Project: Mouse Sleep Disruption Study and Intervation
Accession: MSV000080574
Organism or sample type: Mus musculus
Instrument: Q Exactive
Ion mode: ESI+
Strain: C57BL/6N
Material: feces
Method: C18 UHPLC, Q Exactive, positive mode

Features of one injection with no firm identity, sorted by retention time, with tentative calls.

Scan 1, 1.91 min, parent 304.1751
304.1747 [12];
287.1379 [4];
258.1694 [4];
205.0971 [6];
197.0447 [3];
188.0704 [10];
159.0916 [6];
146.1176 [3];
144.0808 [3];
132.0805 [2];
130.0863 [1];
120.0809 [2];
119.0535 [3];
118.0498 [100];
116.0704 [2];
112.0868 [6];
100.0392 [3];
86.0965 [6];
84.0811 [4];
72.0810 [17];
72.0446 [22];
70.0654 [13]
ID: Ion formula probably C14H26NO6+.
Peak formulas, by exact mass: 70.0654 = C4H8N+ | 72.0446 = C3H6NO+ | 72.0810 = C4H10N+ | 86.0965 = C5H12N+ | 118.0498 = C4H8NO3+ | 188.0704 = C11H10NO2+ | 304.1747 = precursor
Structure candidates for C14H25NO6 [M+H]+, most likely first: CC(C)(C)OC(=O)CN(CC(=O)O)CC(=O)OC(C)(C)C 0.23 | something else 0.77

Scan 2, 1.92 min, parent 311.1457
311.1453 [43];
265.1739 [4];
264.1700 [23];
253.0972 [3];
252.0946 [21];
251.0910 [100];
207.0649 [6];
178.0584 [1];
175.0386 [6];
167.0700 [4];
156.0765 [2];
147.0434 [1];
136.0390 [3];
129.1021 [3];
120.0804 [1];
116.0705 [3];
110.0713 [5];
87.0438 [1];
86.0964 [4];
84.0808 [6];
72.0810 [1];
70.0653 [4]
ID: Composition C14H24NaO6+; not identified further. This ion alone may not settle the call.

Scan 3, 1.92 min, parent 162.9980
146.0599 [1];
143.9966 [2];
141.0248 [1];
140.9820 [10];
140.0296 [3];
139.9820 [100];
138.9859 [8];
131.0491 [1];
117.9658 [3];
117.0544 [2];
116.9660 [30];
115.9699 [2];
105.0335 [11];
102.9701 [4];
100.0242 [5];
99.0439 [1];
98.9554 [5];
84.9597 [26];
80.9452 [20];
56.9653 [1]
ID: Likely inorganic or metal-containing ion.

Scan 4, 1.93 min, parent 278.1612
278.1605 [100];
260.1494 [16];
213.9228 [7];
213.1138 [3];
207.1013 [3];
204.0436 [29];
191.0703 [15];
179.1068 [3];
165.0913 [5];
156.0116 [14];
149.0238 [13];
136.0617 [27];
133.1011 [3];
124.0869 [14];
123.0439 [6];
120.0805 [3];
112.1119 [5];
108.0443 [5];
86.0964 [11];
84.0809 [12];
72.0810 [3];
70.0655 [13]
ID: Small ions: 133.1011 C10H13+, 120.0805 C8H10N+, 112.1119 C7H14N+, 86.0964 C5H12N+, 84.0809 C5H10N+, 72.0810 C4H10N+, 70.0655 C4H8N+. Formula: undetermined. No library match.

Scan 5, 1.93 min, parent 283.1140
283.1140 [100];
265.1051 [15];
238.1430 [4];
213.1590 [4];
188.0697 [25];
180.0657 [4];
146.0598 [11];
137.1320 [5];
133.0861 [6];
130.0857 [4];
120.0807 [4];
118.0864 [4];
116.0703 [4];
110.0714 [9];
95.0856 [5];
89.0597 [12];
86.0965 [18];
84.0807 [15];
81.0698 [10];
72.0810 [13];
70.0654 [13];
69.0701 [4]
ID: Precursor loses H2O to 265.1051. Small ions: 118.0864 C5H12NO2+, 116.0703 C5H10NO2+, 95.0856 C7H11+, 89.0597 C4H9O2+, 81.0698 C6H9+, 72.0810 C4H10N+, 70.0654 C4H8N+, 69.0701 C5H9+. Formula: undetermined. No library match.

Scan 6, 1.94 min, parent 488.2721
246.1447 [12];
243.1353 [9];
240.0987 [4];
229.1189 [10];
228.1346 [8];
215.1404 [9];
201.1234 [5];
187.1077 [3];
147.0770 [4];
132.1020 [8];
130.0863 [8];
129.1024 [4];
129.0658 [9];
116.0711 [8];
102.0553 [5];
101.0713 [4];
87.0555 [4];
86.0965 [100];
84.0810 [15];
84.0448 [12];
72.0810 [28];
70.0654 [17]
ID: Ion formula probably C21H38N5O8+.
Peak formulas, by exact mass: 70.0654 = C4H8N+ | 72.0810 = C4H10N+ | 84.0448 = C4H6NO+ | 84.0810 = C5H10N+ | 86.0965 = C5H12N+ | 101.0713 = C4H9N2O+ | 102.0553 = C4H8NO2+ | 116.0711 = C5H10NO2+ | 129.0658 = C5H9N2O2+ | 129.1024 = C6H13N2O+ | 130.0863 = C6H12NO2+ | 132.1020 = C6H14NO2+ | 201.1234 = C9H17N2O3+ | 215.1404 = C10H19N2O3+ | 228.1346 = C10H18N3O3+ | 229.1189 = C10H17N2O4+ | 243.1353 = C11H19N2O4+ | 246.1447 = C10H20N3O4+

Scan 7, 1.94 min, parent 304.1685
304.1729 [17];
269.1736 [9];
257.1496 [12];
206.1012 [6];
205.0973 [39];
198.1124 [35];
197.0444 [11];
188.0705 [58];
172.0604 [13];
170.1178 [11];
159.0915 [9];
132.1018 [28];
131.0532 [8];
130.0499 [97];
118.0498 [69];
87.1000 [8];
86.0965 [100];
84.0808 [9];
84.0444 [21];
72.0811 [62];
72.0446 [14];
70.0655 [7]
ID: Tentative formulas, best first: C13H26N3O3S+, score 0.64. The first would be C13H25N3O3S as [M+H]+. Under C13H26N3O3S+: main product ions: 198.1124 C10H16NO3+, 170.1178 C9H16NO2+, 159.0915 C10H11N2+, 132.1018 C6H14NO2+, 130.0499 C5H8NO3+, 118.0498 C4H8NO3+, 86.0965 C5H12N+, 84.0808 C5H10N+, 84.0444 C4H6NO+, 72.0811 C4H10N+, 72.0446 C3H6NO+, 70.0655 C4H8N+. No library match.

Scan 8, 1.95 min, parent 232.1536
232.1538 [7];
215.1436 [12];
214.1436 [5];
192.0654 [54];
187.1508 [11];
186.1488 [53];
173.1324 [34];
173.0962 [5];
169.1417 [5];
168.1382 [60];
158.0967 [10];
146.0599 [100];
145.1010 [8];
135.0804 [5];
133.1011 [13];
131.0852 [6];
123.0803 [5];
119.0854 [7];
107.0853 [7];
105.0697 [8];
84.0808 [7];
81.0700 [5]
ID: Composition C11H22NO4+; not identified further. Much of the strong signal is not assigned to this ion.

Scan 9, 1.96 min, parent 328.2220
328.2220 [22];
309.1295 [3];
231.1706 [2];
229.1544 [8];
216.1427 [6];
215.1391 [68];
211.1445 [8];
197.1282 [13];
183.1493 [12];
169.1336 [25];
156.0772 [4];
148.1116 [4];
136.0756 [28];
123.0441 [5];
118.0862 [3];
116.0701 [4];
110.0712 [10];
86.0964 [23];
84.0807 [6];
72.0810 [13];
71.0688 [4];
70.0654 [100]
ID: [M+H]+ of C16H29N3O4; a weak lead is CCC(C)C(NC(=O)C1CCCN1C(=O)C(N)C(C)C)C(=O)O or something close to it.
Peak formulas, by exact mass: 70.0654 = C4H8N+ | 72.0810 = C4H10N+ | 84.0807 = C5H10N+ | 86.0964 = C5H12N+ | 110.0712 = C5H8N3+ | 123.0441 = C7H7O2+ | 136.0756 = C8H10NO+ | 148.1116 = C10H14N+ | 156.0772 = C6H10N3O2+ | 169.1336 = C9H17N2O+ | 183.1493 = C10H19N2O+ | 197.1282 = C10H17N2O2+ | 211.1445 = C11H19N2O2+ | 215.1391 = C10H19N2O3+ | 229.1544 = C11H21N2O3+ loss of C5H9NO | 328.2220 = precursor
Structure candidates for C16H29N3O4 [M+H]+, most likely first: Ile-Pro-Val, CCC(C)C(N)C(=O)N1CCCC1C(=O)NC(C(=O)O)C(C)C 0.28 | Leu-Pro-Val, CC(C)CC(N)C(=O)N1CCCC1C(=O)NC(C(=O)O)C(C)C 0.10 | CCC(C)C(NC(=O)C1CCCN1C(=O)C(N)C(C)C)C(=O)O 0.03 | something else 0.59

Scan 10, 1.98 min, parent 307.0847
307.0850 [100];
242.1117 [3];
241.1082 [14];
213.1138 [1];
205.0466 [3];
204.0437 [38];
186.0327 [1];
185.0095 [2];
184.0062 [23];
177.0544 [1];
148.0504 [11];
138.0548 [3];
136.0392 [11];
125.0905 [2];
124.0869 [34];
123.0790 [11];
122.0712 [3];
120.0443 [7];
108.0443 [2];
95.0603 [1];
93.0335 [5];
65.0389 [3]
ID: Likely Cc1cc(C)nc(NS(=O)(=O)c2ccc(NC=O)cc2)n1 (C13H14N4O3S, [M+H]+). Class: Benzene and substituted derivatives.
Peak formulas, by exact mass: 65.0389 = C5H5+ | 93.0335 = C6H5O+ | 108.0443 = C6H6NO+ | 120.0443 = C7H6NO+ | 122.0712 = C6H8N3+ | 123.0790 = C6H9N3+• | 124.0869 = C6H10N3+ | 136.0392 = C7H6NO2+ | 138.0548 = C7H8NO2+ | 148.0504 = C7H6N3O+ | 184.0062 = C7H6NO3S+ | 204.0437 = C6H10N3O3S+ | 241.1082 = C13H13N4O+ loss of H2O2S | 307.0850 = precursor
Structure candidates for C13H14N4O3S [M+H]+, most likely first: Cc1cc(C)nc(NS(=O)(=O)c2ccc(NC=O)cc2)n1 0.73 | something else 0.27

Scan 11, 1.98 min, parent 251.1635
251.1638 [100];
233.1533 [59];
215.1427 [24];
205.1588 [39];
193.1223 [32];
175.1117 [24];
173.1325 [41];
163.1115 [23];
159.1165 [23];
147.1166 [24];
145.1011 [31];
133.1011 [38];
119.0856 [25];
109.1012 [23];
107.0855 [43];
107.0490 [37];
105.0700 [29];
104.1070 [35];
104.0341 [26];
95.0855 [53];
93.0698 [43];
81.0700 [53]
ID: Ion C15H23O3+, likely [M+H]+ of C15H22O3; structure open.
Peak formulas, by exact mass: 81.0700 = C6H9+ | 93.0698 = C7H9+ | 95.0855 = C7H11+ | 105.0700 = C8H9+ | 107.0490 = C7H7O+ | 107.0855 = C8H11+ | 109.1012 = C8H13+ | 119.0856 = C9H11+ | 133.1011 = C10H13+ | 145.1011 = C11H13+ | 147.1166 = C11H15+ | 159.1165 = C12H15+ loss of C3H8O3 | 163.1115 = C11H15O+ loss of C4H8O2 | 173.1325 = C13H17+ loss of C2H6O3 | 175.1117 = C12H15O+ loss of C3H8O2 | 193.1223 = C12H17O2+ loss of C3H6O | 205.1588 = C14H21O+ loss of CH2O2 | 215.1427 = C15H19O+ loss of 2 H2O | 233.1533 = C15H21O2+ loss of H2O | 251.1638 = precursor

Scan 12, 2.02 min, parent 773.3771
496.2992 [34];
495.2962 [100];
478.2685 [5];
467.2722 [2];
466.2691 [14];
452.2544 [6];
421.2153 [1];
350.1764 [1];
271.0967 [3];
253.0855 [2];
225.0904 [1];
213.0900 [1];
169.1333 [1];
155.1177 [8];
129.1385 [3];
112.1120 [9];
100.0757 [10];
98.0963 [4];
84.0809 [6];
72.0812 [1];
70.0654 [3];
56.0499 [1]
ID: Small ions: 112.1120 C7H14N+, 84.0809 C5H10N+. Formula: undetermined. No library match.

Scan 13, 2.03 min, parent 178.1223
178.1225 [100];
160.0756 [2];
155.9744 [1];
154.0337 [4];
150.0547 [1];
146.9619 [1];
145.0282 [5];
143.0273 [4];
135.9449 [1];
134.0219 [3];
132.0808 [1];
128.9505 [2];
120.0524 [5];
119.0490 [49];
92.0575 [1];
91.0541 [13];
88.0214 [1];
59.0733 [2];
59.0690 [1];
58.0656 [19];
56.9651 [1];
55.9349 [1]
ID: Composition C11H16NO+; not identified further. A better scan would help confirm this.
Peak formulas, by exact mass: 58.0656 = C3H8N+ | 91.0541 = C7H7+ loss of C4H9NO | 119.0490 = C8H7O+ loss of C3H9N | 178.1225 = precursor
Structure candidates for C11H16NO [M]+, most likely first: (2-formylphenyl)methyl-trimethylazanium, C[N+](C)(C)Cc1ccccc1C=O 0.14 | trimethyl(phenacyl)azanium, C[N+](C)(C)CC(=O)c1ccccc1 0.08 | (3-formylphenyl)methyl-trimethylazanium, C[N+](C)(C)Cc1cccc(C=O)c1 0.05 | something else 0.73

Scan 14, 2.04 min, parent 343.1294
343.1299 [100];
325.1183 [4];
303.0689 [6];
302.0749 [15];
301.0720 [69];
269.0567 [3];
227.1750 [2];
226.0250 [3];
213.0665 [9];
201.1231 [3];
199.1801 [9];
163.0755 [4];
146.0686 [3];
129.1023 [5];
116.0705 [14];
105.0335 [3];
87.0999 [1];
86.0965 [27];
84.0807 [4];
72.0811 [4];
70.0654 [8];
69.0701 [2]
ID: Small ions: 116.0705 C5H10NO2+, 86.0965 C5H12N+, 84.0807 C5H10N+, 72.0811 C4H10N+, 70.0654 C4H8N+. Formula: undetermined. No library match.

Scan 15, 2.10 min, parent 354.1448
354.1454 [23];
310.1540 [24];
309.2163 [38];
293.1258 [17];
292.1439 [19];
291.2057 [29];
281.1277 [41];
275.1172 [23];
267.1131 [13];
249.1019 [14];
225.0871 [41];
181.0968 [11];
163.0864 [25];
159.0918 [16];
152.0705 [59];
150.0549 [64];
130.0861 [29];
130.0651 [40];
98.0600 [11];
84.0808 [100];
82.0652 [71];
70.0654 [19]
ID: [M+H]+ of C19H19N3O4; best candidate, uncertain: Cc1ncc(CO)c(C2NC(C(=O)O)Cc3c2[nH]c2ccccc32)c1O.
Peak formulas, by exact mass: 70.0654 = C4H8N+ | 82.0652 = C5H8N+ | 84.0808 = C5H10N+ | 98.0600 = C5H8NO+ | 130.0651 = C9H8N+ | 130.0861 = C6H12NO2+ | 150.0549 = C8H8NO2+ | 152.0705 = C8H10NO2+ | 159.0918 = C10H11N2+ | 163.0864 = C9H11N2O+ | 181.0968 = C9H13N2O2+ | 225.0871 = C10H13N2O4+ | 249.1019 = C16H13N2O+ | 267.1131 = C16H15N2O2+ loss of C3H5NO2 | 275.1172 = C18H15N2O+ loss of CH5NO3 | 281.1277 = C17H17N2O2+ loss of C2H3NO2 | 292.1439 = C18H18N3O+ loss of CH2O3 | 310.1540 = C18H20N3O2+ loss of CO2 | 354.1454 = precursor
Structure candidates for C19H19N3O4 [M+H]+, most likely first: Cc1ncc(CO)c(C2NC(C(=O)O)Cc3c2[nH]c2ccccc32)c1O 0.53 | something else 0.47

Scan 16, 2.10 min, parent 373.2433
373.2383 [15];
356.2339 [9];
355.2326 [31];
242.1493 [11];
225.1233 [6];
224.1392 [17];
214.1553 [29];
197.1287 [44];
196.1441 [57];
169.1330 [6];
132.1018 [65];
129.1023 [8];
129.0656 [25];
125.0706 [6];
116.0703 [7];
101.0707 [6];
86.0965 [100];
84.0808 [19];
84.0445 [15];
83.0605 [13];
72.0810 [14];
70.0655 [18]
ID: [M+H]+ of C17H32N4O5; a weak lead is Gln-Leu-Ile, CCC(C)C(NC(=O)C(CC(C)C)NC(=O)C(N)CCC(N)=O)C(=O)O or something close to it.
Peak formulas, by exact mass: 70.0655 = C4H8N+ | 72.0810 = C4H10N+ | 83.0605 = C4H7N2+ | 84.0445 = C4H6NO+ | 84.0808 = C5H10N+ | 86.0965 = C5H12N+ | 101.0707 = C4H9N2O+ | 116.0703 = C5H10NO2+ | 125.0706 = C6H9N2O+ | 129.0656 = C5H9N2O2+ | 129.1023 = C6H13N2O+ | 132.1018 = C6H14NO2+ | 169.1330 = C9H17N2O+ | 196.1441 = C10H18N3O+ | 197.1287 = C10H17N2O2+ | 214.1553 = C10H20N3O2+ | 224.1392 = C11H18N3O2+ | 225.1233 = C11H17N2O3+ | 242.1493 = C11H20N3O3+ | 355.2326 = C17H31N4O4+ loss of H2O
Structure candidates for C17H32N4O5 [M+H]+, most likely first: Gln-Ile-Leu, CCC(C)C(NC(=O)C(N)CCC(N)=O)C(=O)NC(CC(C)C)C(=O)O 0.08 | Gln-Leu-Ile, CCC(C)C(NC(=O)C(CC(C)C)NC(=O)C(N)CCC(N)=O)C(=O)O 0.05 | Gln-Leu-Leu, CC(C)CC(NC(=O)C(CC(C)C)NC(=O)C(N)CCC(N)=O)C(=O)O 0.05 | something else 0.82

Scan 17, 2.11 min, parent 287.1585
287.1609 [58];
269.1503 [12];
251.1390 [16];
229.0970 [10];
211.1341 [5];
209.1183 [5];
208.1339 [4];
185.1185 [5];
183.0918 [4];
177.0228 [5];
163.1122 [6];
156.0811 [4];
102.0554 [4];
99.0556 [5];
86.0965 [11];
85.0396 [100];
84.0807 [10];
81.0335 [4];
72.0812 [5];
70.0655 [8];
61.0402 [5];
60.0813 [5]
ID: Ion formula probably C13H23N2O5+.
Peak formulas, by exact mass: 60.0813 = C3H10N+ | 70.0655 = C4H8N+ | 72.0812 = C4H10N+ | 84.0807 = C5H10N+ | 85.0396 = C3H5N2O+ | 86.0965 = C5H12N+ | 99.0556 = C4H7N2O+ | 102.0554 = C4H8NO2+ | 156.0811 = C11H10N+ | 163.1122 = C11H15O+ | 183.0918 = C12H11N2+ | 208.1339 = C12H18NO2+ loss of CH5NO3 | 209.1183 = C12H17O3+ loss of CH6N2O2 | 211.1341 = C12H19O3+ loss of CH4N2O2 | 251.1390 = C13H19N2O3+ loss of 2 H2O | 269.1503 = C13H21N2O4+ loss of H2O | 287.1609 = precursor

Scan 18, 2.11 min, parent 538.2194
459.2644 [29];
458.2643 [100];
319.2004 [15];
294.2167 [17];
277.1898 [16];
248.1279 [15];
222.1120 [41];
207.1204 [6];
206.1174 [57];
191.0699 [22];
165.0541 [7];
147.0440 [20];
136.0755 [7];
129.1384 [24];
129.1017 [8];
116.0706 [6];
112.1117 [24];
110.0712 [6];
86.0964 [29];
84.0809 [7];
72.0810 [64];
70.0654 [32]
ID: Ion C25H36N3O8S+, likely [M+H]+ of C25H35N3O8S; structure open.
Peak formulas, by exact mass: 70.0654 = C4H8N+ | 72.0810 = C4H10N+ | 84.0809 = C5H10N+ | 86.0964 = C5H12N+ | 110.0712 = C5H8N3+ | 112.1117 = C7H14N+ | 116.0706 = C5H10NO2+ | 129.1017 = C6H13N2O+ | 129.1384 = C7H17N2+ | 136.0755 = C8H10NO+ | 147.0440 = C9H7O2+ | 165.0541 = C9H9O3+ | 191.0699 = C11H11O3+ | 206.1174 = C12H16NO2+ | 222.1120 = C12H16NO3+ | 248.1279 = C14H18NO3+ | 277.1898 = C16H25N2O2+ | 294.2167 = C16H28N3O2+ | 319.2004 = C18H27N2O3+ | 458.2643 = C25H36N3O5+ loss of SO3

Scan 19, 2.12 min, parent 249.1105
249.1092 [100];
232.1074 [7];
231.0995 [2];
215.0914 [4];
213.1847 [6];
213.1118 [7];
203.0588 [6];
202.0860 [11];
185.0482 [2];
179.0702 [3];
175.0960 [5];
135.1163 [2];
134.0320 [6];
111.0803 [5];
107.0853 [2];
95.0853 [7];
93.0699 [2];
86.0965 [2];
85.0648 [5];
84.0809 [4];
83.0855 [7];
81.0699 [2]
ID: Precursor loses H2O to 231.0995. Small ions: 135.1163 C10H15+, 107.0853 C8H11+, 95.0853 C7H11+, 93.0699 C7H9+, 86.0965 C5H12N+, 84.0809 C5H10N+, 83.0855 C6H11+, 81.0699 C6H9+. Formula: undetermined. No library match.

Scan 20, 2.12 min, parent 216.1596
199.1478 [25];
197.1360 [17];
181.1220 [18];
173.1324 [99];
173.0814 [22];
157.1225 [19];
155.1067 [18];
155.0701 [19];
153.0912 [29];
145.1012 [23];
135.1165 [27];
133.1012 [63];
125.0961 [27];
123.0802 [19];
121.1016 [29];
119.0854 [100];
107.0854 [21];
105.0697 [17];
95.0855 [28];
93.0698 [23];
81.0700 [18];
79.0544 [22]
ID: Ion formula probably C11H22NO3+.
Peak formulas, by exact mass: 79.0544 = C6H7+ | 81.0700 = C6H9+ | 93.0698 = C7H9+ | 95.0855 = C7H11+ | 105.0697 = C8H9+ | 107.0854 = C8H11+ | 119.0854 = C9H11+ loss of C2H11NO3 | 123.0802 = C8H11O+ loss of C3H11NO2 | 125.0961 = C8H13O+ loss of C3H9NO2 | 133.1012 = C10H13+ loss of CH9NO3 | 135.1165 = C10H15+ loss of CH7NO3 | 145.1012 = C11H13+ loss of H9NO3 | 153.0912 = C9H13O2+ loss of C2H9NO | 155.1067 = C9H15O2+ loss of C2H7NO | 157.1225 = C9H17O2+ loss of C2H5NO | 181.1220 = C11H17O2+ loss of H2O + NH3

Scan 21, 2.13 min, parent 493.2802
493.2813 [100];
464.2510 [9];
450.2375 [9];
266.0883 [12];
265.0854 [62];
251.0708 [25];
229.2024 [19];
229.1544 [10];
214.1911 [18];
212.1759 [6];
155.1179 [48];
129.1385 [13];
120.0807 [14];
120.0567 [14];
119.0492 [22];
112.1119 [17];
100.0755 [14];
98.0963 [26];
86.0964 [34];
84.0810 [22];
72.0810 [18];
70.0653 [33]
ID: Ion formula probably C28H37N4O4+.
Peak formulas, by exact mass: 70.0653 = C4H8N+ | 72.0810 = C4H10N+ | 84.0810 = C5H10N+ | 86.0964 = C5H12N+ | 98.0963 = C6H12N+ | 100.0755 = C5H10NO+ | 112.1119 = C7H14N+ | 119.0492 = C8H7O+ | 120.0807 = C8H10N+ | 129.1385 = C7H17N2+ | 155.1179 = C8H15N2O+ | 212.1759 = C11H22N3O+ | 214.1911 = C11H24N3O+ | 229.1544 = C11H21N2O3+ | 229.2024 = C11H25N4O+ | 251.0708 = C16H11O3+ | 265.0854 = C17H13O3+ | 450.2375 = C26H32N3O4+ loss of C2H5N | 464.2510 = C27H34N3O4+ loss of CH3N | 493.2813 = precursor
Structure candidates for C28H36N4O4 [M+H]+, most likely first: O=C1C2c3cc(ccc3OC2c2ccc(O)cc2)C2CC(O)=NCCCN1CCCCNCCCN2 0.21 | something else 0.79

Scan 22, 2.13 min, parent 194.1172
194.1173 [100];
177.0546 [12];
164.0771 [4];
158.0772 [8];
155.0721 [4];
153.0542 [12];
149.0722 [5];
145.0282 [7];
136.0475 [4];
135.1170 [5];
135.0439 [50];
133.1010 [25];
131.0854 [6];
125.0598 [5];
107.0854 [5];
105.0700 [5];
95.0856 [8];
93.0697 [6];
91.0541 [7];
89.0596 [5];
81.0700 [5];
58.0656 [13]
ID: Ion C11H16NO2+, likely [M+H]+ of C11H15NO2; structure open.
Peak formulas, by exact mass: 58.0656 = C3H8N+ | 81.0700 = C6H9+ | 91.0541 = C7H7+ | 93.0697 = C7H9+ | 95.0856 = C7H11+ loss of C4H5NO2 | 105.0700 = C8H9+ loss of C3H7NO2 | 107.0854 = C8H11+ loss of C3H5NO2 | 125.0598 = C7H9O2+ loss of C4H7N | 131.0854 = C10H11+ loss of CH5NO2 | 133.1010 = C10H13+ loss of CH3NO2 | 135.0439 = C8H7O2+ loss of C3H9N | 135.1170 = C10H15+ loss of CHNO2 | 194.1173 = precursor
Structure candidates for C11H15NO2 [M+H]+, most likely first: 3,4-Methylenedioxy-N-methylamphetamine (MDMA), CNC(C)Cc1ccc2c(c1)OCO2 0.20 | 1,3-Benzodioxolylbutanamine, CCC(N)Cc1ccc2c(c1)OCO2 0.06 | 2-oxa-4-azatetracyclo[6.3.1.16,10.01,5]tridecan-3-one, O=C1NC2C3CC4CC(C3)CC2(C4)O1 0.04 | something else 0.70
